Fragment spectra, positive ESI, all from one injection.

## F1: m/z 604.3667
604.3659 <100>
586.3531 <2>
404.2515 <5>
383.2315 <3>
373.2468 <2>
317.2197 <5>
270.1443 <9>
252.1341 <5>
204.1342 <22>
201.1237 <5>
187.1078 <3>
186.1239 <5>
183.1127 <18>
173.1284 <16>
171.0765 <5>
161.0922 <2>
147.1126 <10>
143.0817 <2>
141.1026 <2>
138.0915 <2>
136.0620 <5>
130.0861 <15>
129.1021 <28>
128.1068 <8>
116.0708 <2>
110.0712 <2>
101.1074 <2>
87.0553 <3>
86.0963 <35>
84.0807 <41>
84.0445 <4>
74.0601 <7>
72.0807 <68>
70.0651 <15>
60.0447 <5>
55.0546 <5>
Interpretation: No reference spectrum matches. Candidate ion formulas, none certain: C26H50N7O9+ (score 0.27, explains 100%). Fragments with one fitting formula: 173.1284 C8H17N2O2+, 171.0765 C7H11N2O3+, 147.1126 C6H15N2O2+, 136.0620 C5H6N5+, 130.0861 C6H12NO2+, 129.1021 C6H13N2O+, 128.1068 C7H14NO+, 86.0963 C5H12N+, 84.0807 C5H10N+, 84.0445 C4H6NO+, 74.0601 C3H8NO+, 72.0807 C4H10N+, 70.0651 C4H8N+, 60.0447 C2H6NO+, 55.0546 C4H7+. Elutes at 2.9 min.

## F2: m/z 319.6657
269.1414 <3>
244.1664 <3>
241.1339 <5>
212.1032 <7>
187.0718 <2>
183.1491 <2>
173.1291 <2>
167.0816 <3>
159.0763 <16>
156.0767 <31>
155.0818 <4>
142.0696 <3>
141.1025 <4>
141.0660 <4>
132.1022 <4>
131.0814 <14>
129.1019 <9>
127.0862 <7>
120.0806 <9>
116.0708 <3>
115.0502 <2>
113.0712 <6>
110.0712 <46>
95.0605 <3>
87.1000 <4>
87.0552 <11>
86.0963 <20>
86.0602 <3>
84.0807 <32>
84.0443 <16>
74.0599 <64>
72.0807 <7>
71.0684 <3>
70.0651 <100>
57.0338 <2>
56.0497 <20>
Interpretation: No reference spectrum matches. No formula scored well. Fragments with one fitting formula: 113.0712 C5H9N2O+, 110.0712 C5H8N3+, 87.0552 C3H7N2O+, 86.0963 C5H12N+, 84.0807 C5H10N+, 84.0443 C4H6NO+, 74.0599 C3H8NO+, 72.0807 C4H10N+, 70.0651 C4H8N+, 56.0497 C3H6N+. Elutes at 3.1 min.

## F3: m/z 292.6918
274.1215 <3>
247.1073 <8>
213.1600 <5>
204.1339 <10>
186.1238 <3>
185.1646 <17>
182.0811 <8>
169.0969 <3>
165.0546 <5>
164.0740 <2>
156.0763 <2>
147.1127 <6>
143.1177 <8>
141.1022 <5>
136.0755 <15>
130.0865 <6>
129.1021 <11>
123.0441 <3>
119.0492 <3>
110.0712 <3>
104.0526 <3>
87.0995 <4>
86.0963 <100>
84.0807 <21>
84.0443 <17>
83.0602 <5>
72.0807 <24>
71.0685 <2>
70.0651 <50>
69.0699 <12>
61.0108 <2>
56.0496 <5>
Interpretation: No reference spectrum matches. No formula scored well. Fragments with one fitting formula: 86.0963 C5H12N+, 84.0807 C5H10N+, 84.0443 C4H6NO+, 72.0807 C4H10N+, 70.0651 C4H8N+, 69.0699 C5H9+. Elutes at 3.1 min.

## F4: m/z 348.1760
348.1761 <7> <C14H26N3O7+ (precursor)>
247.1284 <24> <C10H19N2O5+>
217.0817 <100> <C8H13N2O5+>
212.0907 <6> <C10H14NO4+>
201.1231 <11> <C9H17N2O3+>
189.1229 <5> <C8H17N2O3+>
189.0868 <42> <C7H13N2O4+>
187.1075 <4> <C8H15N2O3+>
173.0552 <7> <C6H9N2O4+>
171.0762 <47> <C7H11N2O3+>
166.0863 <7> <C9H12NO2+>
153.0658 <7> <C7H9N2O2+>
145.0970 <9> <C6H13N2O2+>
145.0606 <8> <C5H9N2O3+>
144.0654 <5> <C6H10NO3+>
143.1178 <4> <C7H15N2O+>
141.1021 <6> <C7H13N2O+>
132.1017 <32> <C6H14NO2+>
131.0817 <5> <C5H11N2O2+>
129.0657 <35> <C5H9N2O2+>
127.0501 <4>
126.0549 <9> <C6H8NO2+>
110.0712 <14> <C5H8N3+>
101.0709 <13> <C4H9N2O+>
88.0392 <17> <C3H6NO2+>
86.0963 <77> <C5H12N+>
85.0396 <4> <C3H5N2O+>
84.0806 <12> <C5H10N+>
84.0443 <25> <C4H6NO+>
82.0650 <5> <C5H8N+>
74.0599 <99> <C3H8NO+>
72.0807 <9> <C4H10N+>
70.0651 <16> <C4H8N+>
60.0445 <5> <C2H6NO+>
58.0652 <5> <C3H8N+>
56.0497 <24> <C3H6N+>
Interpretation: Tentatively Thr-Asp-Ile, CCC(C)C(NC(=O)C(CC(=O)O)NC(=O)C(N)C(C)O)C(=O)O or a related isomer (C14H25N3O7, [M+H]+). Likely class: Polypeptides. (p = 0.52). Elutes at 3.2 min.
Chance of each structure for C14H25N3O7 [M+H]+: Thr-Asp-Ile, CCC(C)C(NC(=O)C(CC(=O)O)NC(=O)C(N)C(C)O)C(=O)O, p=0.29; Thr-Asp-Leu, CC(C)CC(NC(=O)C(CC(=O)O)NC(=O)C(N)C(C)O)C(=O)O, p=0.10; other, p=0.61

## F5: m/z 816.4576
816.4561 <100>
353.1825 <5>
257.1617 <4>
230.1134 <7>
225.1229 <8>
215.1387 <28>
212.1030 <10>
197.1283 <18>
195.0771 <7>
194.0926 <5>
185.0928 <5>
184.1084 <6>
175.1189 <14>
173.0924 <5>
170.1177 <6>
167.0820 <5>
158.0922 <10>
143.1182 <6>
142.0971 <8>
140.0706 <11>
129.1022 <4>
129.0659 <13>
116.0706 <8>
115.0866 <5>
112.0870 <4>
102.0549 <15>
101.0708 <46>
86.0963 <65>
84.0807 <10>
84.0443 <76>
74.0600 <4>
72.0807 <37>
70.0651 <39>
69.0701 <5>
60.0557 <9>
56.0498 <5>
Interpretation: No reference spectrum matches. No formula scored well. Fragments with one fitting formula: 173.0924 C7H13N2O3+, 170.1177 C9H16NO2+, 158.0922 C6H12N3O2+, 143.1182 C7H15N2O+, 142.0971 C6H12N3O+, 140.0706 C7H10NO2+, 129.1022 C6H13N2O+, 129.0659 C5H9N2O2+, 116.0706 C5H10NO2+, 115.0866 C5H11N2O+, 112.0870 C5H10N3+, 102.0549 C4H8NO2+, 101.0708 C4H9N2O+, 86.0963 C5H12N+, 84.0807 C5H10N+, 84.0443 C4H6NO+, 74.0600 C3H8NO+, 72.0807 C4H10N+, 70.0651 C4H8N+, 69.0701 C5H9+, 56.0498 C3H6N+. Elutes at 3.3 min.

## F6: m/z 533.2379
515.2300 <4>
318.1475 <49> <C13H24N3O4S+>
221.0947 <4> <C8H17N2O3S+>
216.0973 <3>
201.0871 <2>
188.1025 <3>
181.0963 <3>
175.1191 <2>
171.0765 <4> <C7H11N2O3+>
169.0970 <19> <C8H13N2O2+>
150.0582 <5> <C5H12NO2S+>
143.0813 <4> <C6H11N2O2+>
141.1022 <20> <C7H13N2O+>
129.1022 <5> <C6H13N2O+>
129.0658 <5> <C5H9N2O2+>
126.0548 <3>
120.0806 <9> <C8H10N+>
110.0714 <4>
104.0528 <2>
102.0549 <4>
87.0552 <4>
86.0963 <19> <C5H12N+>
84.0807 <7> <C5H10N+>
84.0443 <10> <C4H6NO+>
74.0599 <9> <C3H8NO+>
72.0808 <7> <C4H10N+>
70.0651 <100> <C4H8N+>
60.0446 <2>
56.0497 <3>
Interpretation: Ion C21H37N6O8S+, likely [M+H]+ of C21H36N6O8S; structure open. (p = 0.74). Elutes at 3.3 min.
Chance of each structure for C21H36N6O8S [M+H]+: CSCCC(NC(=O)C(C)NC(=O)C1CCCN1C(=O)C(NC(=O)C(N)CC(N)=O)C(C)O)C(=O)O (in silico), p=0.11; other, p=0.89

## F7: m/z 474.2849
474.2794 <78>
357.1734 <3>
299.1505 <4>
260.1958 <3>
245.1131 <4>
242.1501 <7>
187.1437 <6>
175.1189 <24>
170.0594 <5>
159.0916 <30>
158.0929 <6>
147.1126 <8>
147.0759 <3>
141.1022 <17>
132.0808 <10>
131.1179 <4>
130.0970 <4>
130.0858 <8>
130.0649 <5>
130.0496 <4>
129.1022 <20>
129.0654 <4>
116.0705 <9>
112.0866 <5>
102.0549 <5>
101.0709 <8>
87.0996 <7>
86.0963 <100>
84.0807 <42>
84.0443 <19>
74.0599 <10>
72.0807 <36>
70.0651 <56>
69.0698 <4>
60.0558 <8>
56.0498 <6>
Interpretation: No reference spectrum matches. No formula scored well. Fragments with one fitting formula: 159.0916 C10H11N2+, 147.1126 C6H15N2O2+, 141.1022 C7H13N2O+, 132.0808 C9H10N+, 130.0858 C6H12NO2+, 130.0649 C9H8N+, 129.1022 C6H13N2O+, 116.0705 C5H10NO2+, 112.0866 C5H10N3+, 102.0549 C4H8NO2+, 101.0709 C4H9N2O+, 86.0963 C5H12N+, 84.0807 C5H10N+, 84.0443 C4H6NO+, 74.0599 C3H8NO+, 72.0807 C4H10N+, 70.0651 C4H8N+, 56.0498 C3H6N+. Elutes at 3.4 min.

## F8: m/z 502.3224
502.3247 <45> <C23H44N5O7+ (precursor)>
484.3133 <3>
260.1964 <12> <C12H26N3O3+>
243.1334 <8> <C11H19N2O4+>
240.1340 <2>
235.1189 <8> <C11H15N4O2+>
233.1275 <2>
215.1390 <19> <C10H19N2O3+>
197.1281 <4> <C10H17N2O2+>
175.1187 <2>
166.0608 <3>
159.1127 <3>
147.1126 <15> <C6H15N2O2+>
143.1179 <3>
141.1020 <2>
141.0659 <3>
136.0755 <3>
130.0863 <17> <C6H12NO2+>
129.1021 <37> <C6H13N2O+>
129.0656 <4> <C5H9N2O2+>
120.0807 <6> <C8H10N+>
116.0709 <4> <C5H10NO2+>
110.0711 <15> <C5H8N3+>
102.0548 <13> <C4H8NO2+>
101.0709 <5> <C4H9N2O+>
87.0997 <3>
86.0963 <100> <C5H12N+>
84.0807 <55> <C5H10N+>
84.0443 <20> <C4H6NO+>
74.0599 <12> <C3H8NO+>
72.0807 <14> <C4H10N+>
70.0651 <71> <C4H8N+>
69.0699 <2>
60.0445 <3>
56.0497 <5> <C3H6N+>
55.0545 <3>
Interpretation: Ion formula C23H44N5O7+; adduct and structure open. Likely class: Polypeptides. A better scan would help confirm this. (p = 0.97). Elutes at 3.4 min.

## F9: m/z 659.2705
570.2211 <5> <C24H36N5O9S+>
544.2434 <3>
447.1895 <11>
441.1794 <4>
358.1432 <4>
310.1385 <6>
292.1285 <4>
250.1181 <3>
229.1002 <7>
213.0869 <9> <C9H13N2O4+>
201.1055 <9> <C9H17N2OS+>
201.0866 <4>
196.0601 <8> <C9H10NO4+>
185.0919 <13> <C8H13N2O3+>
171.1123 <2>
171.0763 <4> <C7H11N2O3+>
167.0811 <4>
155.0815 <2>
153.1021 <16> <C8H13N2O+>
147.1129 <3>
141.0660 <2>
130.0861 <3>
129.1021 <11> <C6H13N2O+>
125.0708 <8> <C6H9N2O+>
110.0713 <8> <C5H8N3+>
104.0529 <5> <C4H10NS+>
102.0548 <6> <C4H8NO2+>
88.0392 <4>
86.0963 <31> <C5H12N+>
84.0807 <16> <C5H10N+>
84.0443 <10> <C4H6NO+>
74.0600 <2>
72.0807 <14> <C4H10N+>
70.0651 <100> <C4H8N+>
56.0498 <4>
Interpretation: Ion C27H43N6O11S+, likely [M+H]+ of C27H42N6O11S; structure open. Likely class: Polypeptides. (p = 0.89). Elutes at 3.5 min.
Chance of each structure for C27H42N6O11S [M+H]+: CSCCC(NC(=O)C1CCCN1C(=O)C(CC(=O)O)NC(=O)C1CCCN1)C(=O)NC(CCC(=O)O)C(=O)NC(C)C(=O)O (in silico), p=0.05; CSCCC(NC(=O)C1CCCN1C(=O)C1CCCN1C(=O)C(N)CC(=O)O)C(=O)NC(CCC(=O)O)C(=O)NC(C)C(=O)O (in silico), p=0.05; other, p=0.90

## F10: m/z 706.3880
706.3878 <100> <C32H52N9O9+ (precursor)>
320.1718 <5> <C15H22N5O3+>
303.1449 <22> <C15H19N4O3+>
272.1608 <3>
261.1219 <5>
233.1495 <3>
215.1390 <3>
187.1080 <3>
185.1035 <3>
173.1284 <3>
159.1123 <6> <C7H15N2O2+>
155.0813 <15> <C7H11N2O2+>
138.0664 <4>
136.0756 <27> <C8H10NO+>
132.1019 <12> <C6H14NO2+>
129.1022 <6> <C6H13N2O+>
127.0865 <8> <C6H11N2O+>
120.0807 <5> <C8H10N+>
119.0491 <3>
115.0866 <8> <C5H11N2O+>
114.0550 <3>
113.0709 <6> <C5H9N2O+>
112.0868 <11> <C5H10N3+>
110.0715 <4> <C5H8N3+>
107.0490 <3>
102.0551 <3>
98.0601 <3>
95.0604 <5> <C5H7N2+>
91.0638 <3>
86.0963 <12> <C5H12N+>
84.0807 <13> <C5H10N+>
84.0443 <8> <C4H6NO+>
74.0600 <5> <C3H8NO+>
72.0807 <19> <C4H10N+>
70.0651 <96> <C4H8N+>
56.0497 <3>
Interpretation: Ion formula probably C32H52N9O9+. Another ion of the same compound would help confirm this. (p = 0.70). Elutes at 3.6 min.

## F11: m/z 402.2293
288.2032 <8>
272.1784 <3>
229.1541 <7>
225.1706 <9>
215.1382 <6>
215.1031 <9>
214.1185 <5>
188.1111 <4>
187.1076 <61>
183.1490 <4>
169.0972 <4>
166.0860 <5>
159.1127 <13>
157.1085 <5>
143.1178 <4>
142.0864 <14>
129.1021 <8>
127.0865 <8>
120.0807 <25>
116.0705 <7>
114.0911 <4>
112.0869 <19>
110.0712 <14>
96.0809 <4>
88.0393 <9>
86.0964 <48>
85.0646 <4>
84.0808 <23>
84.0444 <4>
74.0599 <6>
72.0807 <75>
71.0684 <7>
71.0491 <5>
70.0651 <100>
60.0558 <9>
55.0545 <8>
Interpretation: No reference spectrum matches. No formula scored well. Fragments with one fitting formula: 159.1127 C7H15N2O2+, 142.0864 C7H12NO2+, 129.1021 C6H13N2O+, 127.0865 C6H11N2O+, 120.0807 C8H10N+, 116.0705 C5H10NO2+, 112.0869 C5H10N3+, 110.0712 C5H8N3+, 88.0393 C3H6NO2+, 86.0964 C5H12N+, 84.0808 C5H10N+, 74.0599 C3H8NO+, 72.0807 C4H10N+, 70.0651 C4H8N+, 55.0545 C4H7+. Elutes at 3.6 min.

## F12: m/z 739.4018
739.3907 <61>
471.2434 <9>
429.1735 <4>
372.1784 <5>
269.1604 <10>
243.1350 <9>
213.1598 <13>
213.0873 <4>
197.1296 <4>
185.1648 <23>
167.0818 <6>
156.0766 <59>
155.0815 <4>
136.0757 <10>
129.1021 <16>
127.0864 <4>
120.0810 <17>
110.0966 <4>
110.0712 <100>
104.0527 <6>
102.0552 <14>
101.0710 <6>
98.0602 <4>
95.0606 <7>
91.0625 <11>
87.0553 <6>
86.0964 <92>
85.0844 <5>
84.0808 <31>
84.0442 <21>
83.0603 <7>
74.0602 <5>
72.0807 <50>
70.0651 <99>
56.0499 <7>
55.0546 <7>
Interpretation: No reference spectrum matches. Candidate ion formulas, none certain: C38H55N6O9+ (score 0.09, explains 100%). Fragments with one fitting formula: 167.0818 C8H11N2O2+, 156.0766 C6H10N3O2+, 136.0757 C8H10NO+, 129.1021 C6H13N2O+, 120.0810 C8H10N+, 110.0712 C5H8N3+, 102.0552 C4H8NO2+, 101.0710 C4H9N2O+, 95.0606 C5H7N2+, 87.0553 C3H7N2O+, 86.0964 C5H12N+, 84.0808 C5H10N+, 84.0442 C4H6NO+, 83.0603 C4H7N2+, 74.0602 C3H8NO+, 72.0807 C4H10N+, 70.0651 C4H8N+, 56.0499 C3H6N+, 55.0546 C4H7+. Elutes at 3.6 min.

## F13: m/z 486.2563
371.1917 <11> <C16H27N4O6+>
343.1970 <6> <C15H27N4O5+>
272.1236 <29> <C11H18N3O5+>
244.1291 <3>
215.1388 <4>
211.1556 <2>
199.1806 <2>
173.0555 <5> <C6H9N2O4+>
147.1127 <4> <C6H15N2O2+>
145.0606 <3>
130.0862 <4>
129.1021 <8> <C6H13N2O+>
127.0502 <7> <C5H7N2O2+>
116.0705 <10> <C5H10NO2+>
112.0868 <2>
110.0711 <3>
101.0709 <2>
86.0963 <24> <C5H12N+>
84.0807 <13> <C5H10N+>
84.0444 <3>
72.0807 <100> <C4H10N+>
70.0651 <22> <C4H8N+>
56.0496 <2>
55.0545 <7> <C4H7+>
Interpretation: Ion formula probably C21H36N5O8+. (p = 0.59). Elutes at 3.7 min.
Chance of each structure for C21H35N5O8 [M+H]+: CC(C)C(NC(=O)C(CC(=O)O)NC(=O)CN)C(=O)NC(C(=O)N1CCCC1C(=O)O)C(C)C (in silico), p=0.11; other, p=0.89

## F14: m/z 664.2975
284.1960 <6> <C14H26N3O3+>
230.0767 <14> <C8H12N3O5+>
213.0501 <4>
212.0666 <3>
202.0826 <5>
201.1234 <3>
185.1639 <5> <C10H21N2O+>
185.1283 <20> <C9H17N2O2+>
185.0557 <10> <C7H9N2O4+>
175.1191 <6> <C6H15N4O2+>
173.1280 <4>
169.0970 <6> <C8H13N2O2+>
157.1334 <22> <C8H17N2O+>
143.1182 <4>
143.0450 <5> <C5H7N2O3+>
141.1022 <6> <C7H13N2O+>
129.1022 <21> <C6H13N2O+>
120.0806 <5> <C8H10N+>
116.0703 <3>
110.0711 <4>
104.0526 <5> <C4H10NS+>
101.0707 <6> <C4H9N2O+>
88.0392 <12> <C3H6NO2+>
87.0997 <7>
87.0552 <5> <C3H7N2O+>
86.0963 <100> <C5H12N+>
85.0840 <3>
84.0807 <41> <C5H10N+>
84.0443 <13> <C4H6NO+>
74.0600 <4>
72.0807 <34> <C4H10N+>
70.0651 <35> <C4H8N+>
70.0288 <4>
69.0699 <6> <C5H9+>
56.0496 <7> <C3H6N+>
55.0544 <4> <C4H7+>
Interpretation: Ion formula probably C26H46N7O11S+. A better scan would help confirm this. (p = 0.84). Elutes at 3.7 min.

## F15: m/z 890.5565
890.5569 <63> <C41H72N13O9+ (precursor)>
419.2372 <3>
306.1562 <10> <C14H20N5O3+>
304.1770 <4>
277.1629 <3>
249.1716 <6> <C13H21N4O+>
235.1185 <75> <C11H15N4O2+>
215.1389 <3>
209.1036 <11> <C9H13N4O2+>
207.1244 <15> <C10H15N4O+>
185.1285 <5> <C9H17N2O2+>
181.1082 <6> <C8H13N4O+>
175.1187 <8> <C6H15N4O2+>
166.0612 <15> <C7H8N3O2+>
164.0817 <4>
162.1024 <8> <C9H12N3+>
158.0918 <3>
157.1334 <11> <C8H17N2O+>
156.1133 <3>
138.0664 <4>
136.0870 <12> <C7H10N3+>
129.1027 <3>
120.0809 <7> <C8H10N+>
116.0707 <4> <C5H10NO2+>
115.0862 <3>
110.0713 <52> <C5H8N3+>
102.0548 <4> <C4H8NO2+>
95.0602 <3>
86.0963 <40> <C5H12N+>
84.0809 <6> <C5H10N+>
84.0442 <6> <C4H6NO+>
74.0598 <2>
72.0808 <8> <C4H10N+>
70.0651 <100> <C4H8N+>
60.0558 <3>
60.0445 <3>
Interpretation: Ion formula probably C41H72N13O9+. (p = 0.81). Elutes at 3.7 min.

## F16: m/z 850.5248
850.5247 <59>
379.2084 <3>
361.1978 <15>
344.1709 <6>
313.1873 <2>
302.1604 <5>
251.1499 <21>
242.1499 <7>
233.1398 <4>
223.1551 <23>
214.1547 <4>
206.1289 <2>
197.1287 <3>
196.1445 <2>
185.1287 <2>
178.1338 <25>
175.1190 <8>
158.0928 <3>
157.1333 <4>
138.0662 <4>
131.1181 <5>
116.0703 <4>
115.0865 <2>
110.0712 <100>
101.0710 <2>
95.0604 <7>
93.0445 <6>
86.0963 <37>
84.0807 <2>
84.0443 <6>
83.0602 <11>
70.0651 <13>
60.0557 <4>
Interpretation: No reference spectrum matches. No formula scored well. Fragments with one fitting formula: 110.0712 C5H8N3+, 95.0604 C5H7N2+, 93.0445 C5H5N2+, 86.0963 C5H12N+, 84.0443 C4H6NO+, 83.0602 C4H7N2+, 70.0651 C4H8N+. Elutes at 3.8 min.

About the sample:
Sample origin: Mus musculus
MS platform: Q Exactive
Sample: material: jejunum; extract: 70% methanol; genotype: Baat knockout
Data set: BAAT knockout mouse metabolome
Accession: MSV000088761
